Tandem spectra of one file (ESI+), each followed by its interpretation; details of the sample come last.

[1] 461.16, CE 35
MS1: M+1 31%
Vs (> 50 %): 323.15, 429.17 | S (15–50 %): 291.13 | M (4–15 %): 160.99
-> Ion formula probably C25H26NaO7+. The call may need more than this one scan. Elutes at 76.3 min.

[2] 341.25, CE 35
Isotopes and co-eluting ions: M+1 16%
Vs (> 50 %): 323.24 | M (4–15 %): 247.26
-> Ion formula probably C23H33O2+. The call may need more than this one scan. Elutes at 77.0 min.

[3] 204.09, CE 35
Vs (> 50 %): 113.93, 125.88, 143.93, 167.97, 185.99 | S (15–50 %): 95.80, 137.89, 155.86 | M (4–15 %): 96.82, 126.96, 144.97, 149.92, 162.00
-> Ion formula probably C8H14NO5+. The call may need more than this one scan. Elutes at 77.4 min.

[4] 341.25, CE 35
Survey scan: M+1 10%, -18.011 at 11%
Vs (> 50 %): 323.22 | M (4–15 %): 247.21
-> Ion formula probably C23H33O2+. The call may need more than this one scan. Elutes at 77.8 min.

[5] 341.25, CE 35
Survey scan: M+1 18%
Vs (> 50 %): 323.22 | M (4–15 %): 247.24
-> Ion formula probably C23H33O2+. The call may need more than this one scan. Elutes at 77.5 min.

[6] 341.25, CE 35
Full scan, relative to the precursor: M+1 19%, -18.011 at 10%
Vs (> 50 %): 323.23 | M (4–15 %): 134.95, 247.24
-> Ion formula probably C23H33O2+. The call may need more than this one scan. Elutes at 77.4 min.

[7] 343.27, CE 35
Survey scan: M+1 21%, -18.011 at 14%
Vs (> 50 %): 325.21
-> Ion formula probably C20H39O2S+. The call may need more than this one scan. Elutes at 76.9 min.

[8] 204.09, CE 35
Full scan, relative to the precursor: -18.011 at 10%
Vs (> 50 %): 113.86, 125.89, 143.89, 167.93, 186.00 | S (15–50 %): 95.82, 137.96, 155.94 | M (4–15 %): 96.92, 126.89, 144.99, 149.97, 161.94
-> Ion formula probably C8H14NO5+. The call may need more than this one scan. Elutes at 77.5 min.

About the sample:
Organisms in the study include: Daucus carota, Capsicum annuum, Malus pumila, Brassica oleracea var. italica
Instrument: LTQ-FT (Thermo Fisher Scientific)
Run details: organism: Daucus carota; tissue: root; isolate: KDRI2022_SE62_KP004
Study: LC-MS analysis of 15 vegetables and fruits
